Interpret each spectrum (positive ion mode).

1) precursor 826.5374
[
60.0814 , 4
67.0548 , 3
71.0734 , 3
86.0969 , 39 [C5H12N+]
91.0543 , 3
93.0702 , 3
95.0858 , 2
105.0697 , 2
107.0860 , 2
124.9999 , 11
131.0857 , 2
146.9818 , 30 [C2H5NaO4P+]
184.0734 , 100
621.4900 , 2
643.4689 , 19 [C34H69NaO7P+]
767.4575 , 3
]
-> Ion formula probably C46H78NNaO8P+. Likely class: Glycerophospholipids. Estimated probability 0.84. It comes off at 804 s.

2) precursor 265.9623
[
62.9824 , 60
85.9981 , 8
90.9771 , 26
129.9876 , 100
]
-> Reads as inorganic or metal-containing ion. Estimated probability 0.80. It comes off at 793 s.

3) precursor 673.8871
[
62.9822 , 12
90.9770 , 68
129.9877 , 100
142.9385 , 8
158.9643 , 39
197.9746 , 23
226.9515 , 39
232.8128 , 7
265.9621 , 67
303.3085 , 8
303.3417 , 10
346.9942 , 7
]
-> Reads as inorganic or metal-containing ion. Estimated probability 0.80. It comes off at 812 s.

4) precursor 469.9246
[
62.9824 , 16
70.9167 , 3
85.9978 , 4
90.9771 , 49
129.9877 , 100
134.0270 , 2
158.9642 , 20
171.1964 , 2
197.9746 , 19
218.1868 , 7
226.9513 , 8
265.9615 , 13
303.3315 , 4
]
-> Reads as inorganic or metal-containing ion. Estimated probability 0.80. It comes off at 820 s.

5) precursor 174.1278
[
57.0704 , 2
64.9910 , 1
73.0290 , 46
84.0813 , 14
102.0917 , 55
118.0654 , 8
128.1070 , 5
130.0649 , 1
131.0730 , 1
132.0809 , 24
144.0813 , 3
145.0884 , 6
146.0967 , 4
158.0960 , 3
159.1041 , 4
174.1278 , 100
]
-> Composition C12H16N+; not identified further. It comes off at 836 s.

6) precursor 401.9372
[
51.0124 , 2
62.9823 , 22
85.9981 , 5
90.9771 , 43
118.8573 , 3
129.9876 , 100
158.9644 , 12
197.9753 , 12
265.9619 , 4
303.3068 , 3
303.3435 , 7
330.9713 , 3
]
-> Reads as inorganic or metal-containing ion. Estimated probability 0.80. It comes off at 814 s.

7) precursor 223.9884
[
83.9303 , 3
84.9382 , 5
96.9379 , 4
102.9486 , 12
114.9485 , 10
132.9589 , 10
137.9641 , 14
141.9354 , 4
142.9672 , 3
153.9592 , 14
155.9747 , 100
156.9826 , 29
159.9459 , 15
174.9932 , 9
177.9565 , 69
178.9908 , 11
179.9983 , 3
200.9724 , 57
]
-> Reads as inorganic or metal-containing ion. Estimated probability 0.80. It comes off at 840 s.

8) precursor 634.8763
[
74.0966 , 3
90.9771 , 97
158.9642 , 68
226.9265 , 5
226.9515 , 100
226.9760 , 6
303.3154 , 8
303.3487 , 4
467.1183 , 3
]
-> Reads as inorganic or metal-containing ion. Estimated probability 0.80. It comes off at 828 s.

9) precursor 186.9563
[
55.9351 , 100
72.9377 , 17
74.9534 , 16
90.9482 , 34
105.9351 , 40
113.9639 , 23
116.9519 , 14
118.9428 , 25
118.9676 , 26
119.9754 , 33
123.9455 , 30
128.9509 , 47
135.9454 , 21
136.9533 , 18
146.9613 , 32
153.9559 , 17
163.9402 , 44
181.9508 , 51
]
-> Reads as inorganic or metal-containing ion. Estimated probability 0.80. It comes off at 840 s.

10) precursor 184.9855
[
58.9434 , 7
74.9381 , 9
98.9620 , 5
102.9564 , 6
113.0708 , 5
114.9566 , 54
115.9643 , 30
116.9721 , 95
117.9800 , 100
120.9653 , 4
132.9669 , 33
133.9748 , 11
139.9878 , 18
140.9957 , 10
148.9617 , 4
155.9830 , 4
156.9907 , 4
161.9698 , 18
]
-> Reads as inorganic or metal-containing ion. Estimated probability 0.80. It comes off at 837 s.

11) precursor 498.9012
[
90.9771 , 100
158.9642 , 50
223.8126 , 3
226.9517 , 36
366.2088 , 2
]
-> Probably not a sample metabolite as such: salt cluster ion, C7H3O10F6Na6+. Estimated probability 0.96. It comes off at 800 s.

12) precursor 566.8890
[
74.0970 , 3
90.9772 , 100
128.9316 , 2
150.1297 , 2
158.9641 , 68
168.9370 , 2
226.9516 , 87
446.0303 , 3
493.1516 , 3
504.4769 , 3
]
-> Reads as inorganic or metal-containing ion. Estimated probability 0.80. It comes off at 830 s.

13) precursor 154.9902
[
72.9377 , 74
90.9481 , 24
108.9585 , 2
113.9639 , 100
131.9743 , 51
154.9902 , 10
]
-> Reads as inorganic or metal-containing ion. Estimated probability 0.80. It comes off at 839 s.

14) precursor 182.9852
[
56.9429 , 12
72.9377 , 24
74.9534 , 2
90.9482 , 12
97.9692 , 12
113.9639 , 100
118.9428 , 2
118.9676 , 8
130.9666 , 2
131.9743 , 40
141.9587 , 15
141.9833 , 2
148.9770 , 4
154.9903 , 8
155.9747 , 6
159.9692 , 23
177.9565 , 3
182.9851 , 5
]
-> Reads as inorganic or metal-containing ion. Estimated probability 0.80. It comes off at 839 s.

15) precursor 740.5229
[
57.0705 , 65 [C4H9+]
67.0548 , 51 [C5H7+]
69.0704 , 26 [C5H9+]
71.0862 , 53 [C5H11+]
79.0548 , 27 [C6H7+]
81.0704 , 52 [C6H9+]
83.0860 , 20 [C6H11+]
85.1017 , 35 [C6H13+]
91.0548 , 45 [C7H7+]
93.0706 , 29 [C7H9+]
95.0860 , 56 [C7H11+]
105.0702 , 30 [C8H9+]
109.1014 , 25 [C8H13+]
119.0858 , 29 [C9H11+]
133.1014 , 21 [C10H13+]
184.0735 , 60 [C5H15NO4P+]
313.2733 , 100
599.5040 , 67 [C39H67O4+]
]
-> Composition C41H75NO8P+; not identified further. Estimated probability 1.00. It comes off at 839 s.

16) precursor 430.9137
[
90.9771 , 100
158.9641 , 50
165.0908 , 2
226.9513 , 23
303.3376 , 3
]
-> Probably not a sample metabolite as such: salt cluster ion, C6H6O12Na7+. Estimated probability 0.84. It comes off at 817 s.

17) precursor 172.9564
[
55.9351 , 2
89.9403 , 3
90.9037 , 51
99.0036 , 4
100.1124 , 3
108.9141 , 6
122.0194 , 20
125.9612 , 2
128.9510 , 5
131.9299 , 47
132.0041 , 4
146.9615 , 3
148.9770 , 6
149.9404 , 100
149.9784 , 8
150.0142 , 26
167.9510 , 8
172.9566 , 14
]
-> Reads as inorganic or metal-containing ion. Estimated probability 0.80. It comes off at 840 s.

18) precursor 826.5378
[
60.0814 , 4
71.0734 , 2
86.0970 , 24 [C5H12N+]
125.0000 , 10
146.9818 , 9 [C2H5NaO4P+]
184.0734 , 100
643.4692 , 7 [C34H69NaO7P+]
]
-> Ion formula probably C46H78NNaO8P+. This ion alone may not settle the call. Estimated probability 0.75. It comes off at 827 s.

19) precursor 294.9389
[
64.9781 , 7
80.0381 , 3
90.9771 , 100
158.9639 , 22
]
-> Probably not a sample metabolite as such: salt cluster ion, C4O4F6Na3+. Estimated probability 0.94. It comes off at 791 s.

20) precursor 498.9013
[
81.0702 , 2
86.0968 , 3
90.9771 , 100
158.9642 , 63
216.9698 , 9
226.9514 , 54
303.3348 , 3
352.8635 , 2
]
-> Probably not a sample metabolite as such: salt cluster ion, C7H3O10F6Na6+. Estimated probability 0.96. It comes off at 837 s.

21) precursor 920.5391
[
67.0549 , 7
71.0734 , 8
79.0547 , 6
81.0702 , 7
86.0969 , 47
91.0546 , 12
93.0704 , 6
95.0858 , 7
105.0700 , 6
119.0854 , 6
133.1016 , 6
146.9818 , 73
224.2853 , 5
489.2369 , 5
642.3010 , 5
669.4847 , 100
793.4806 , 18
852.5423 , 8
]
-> Fragments with one fitting formula: 133.1016 C10H13+, 105.0700 C8H9+, 95.0858 C7H11+, 93.0704 C7H9+, 91.0546 C7H7+, 86.0969 C5H12N+, 81.0702 C6H9+, 79.0547 C6H7+, 67.0549 C5H7+. Commonly read as 86.0969 (leucine or isoleucine immonium), though other structures fit. It comes off at 834 s.

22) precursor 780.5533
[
60.0816 , 3
67.0550 , 3
71.0734 , 4
81.0703 , 4
86.0970 , 28 [C5H12N+]
95.0861 , 2
104.1070 , 3
109.1016 , 3
124.9999 , 7 [C2H6O4P+]
129.9877 , 8
146.9817 , 19
184.0734 , 100 [C5H15NO4P+]
265.9622 , 7
303.3373 , 6
304.9732 , 3
575.4990 , 3
597.4842 , 8
780.5479 , 2 [C44H79NO8P+ (precursor)]
]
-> Probably PC 36:5, C44H78NO8P, as [M+H]+. Estimated probability 0.80. It comes off at 811 s.

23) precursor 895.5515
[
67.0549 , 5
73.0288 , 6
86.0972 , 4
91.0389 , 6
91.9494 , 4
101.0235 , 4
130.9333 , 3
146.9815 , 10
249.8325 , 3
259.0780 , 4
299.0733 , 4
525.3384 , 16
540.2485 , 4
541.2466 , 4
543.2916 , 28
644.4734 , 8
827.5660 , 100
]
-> Fragments with one fitting formula: 91.0389 C3H7O3+, 73.0288 C3H5O2+, 67.0549 C5H7+. It comes off at 800 s.

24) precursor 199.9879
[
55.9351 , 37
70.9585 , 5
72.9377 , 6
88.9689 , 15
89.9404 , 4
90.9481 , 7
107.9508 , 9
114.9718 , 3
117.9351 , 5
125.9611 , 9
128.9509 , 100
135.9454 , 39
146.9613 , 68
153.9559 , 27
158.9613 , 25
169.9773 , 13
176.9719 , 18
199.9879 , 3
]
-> Reads as inorganic or metal-containing ion. Estimated probability 0.80. It comes off at 839 s.

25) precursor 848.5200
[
67.0549 , 11 [C5H7+]
71.0737 , 9
79.0548 , 11 [C6H7+]
81.0704 , 7 [C6H9+]
86.0969 , 64 [C5H12N+]
91.0546 , 14 [C7H7+]
93.0703 , 9 [C7H9+]
95.0861 , 8 [C7H11+]
105.0699 , 8 [C8H9+]
117.0699 , 7 [C9H9+]
119.0855 , 7 [C9H11+]
129.9876 , 8
131.0857 , 9 [C10H11+]
146.9818 , 100 [C2H5NaO4P+]
265.9620 , 6
487.2211 , 6
665.4536 , 85 [C36H67NaO7P+]
789.4443 , 5
]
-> Ion C48H76NNaO8P+, likely [M+Na]+ of C48H76NO8P; structure open. Estimated probability 0.95. It comes off at 836 s.

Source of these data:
Source: Palmaria palmata
MS platform: Q Exactive HF
Preparation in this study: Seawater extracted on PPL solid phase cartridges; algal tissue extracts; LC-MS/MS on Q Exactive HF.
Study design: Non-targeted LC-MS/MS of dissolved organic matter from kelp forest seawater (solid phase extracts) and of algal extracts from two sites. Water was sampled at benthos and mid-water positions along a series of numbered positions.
Setting: kelp forest site 2
Material: algal tissue extract
Data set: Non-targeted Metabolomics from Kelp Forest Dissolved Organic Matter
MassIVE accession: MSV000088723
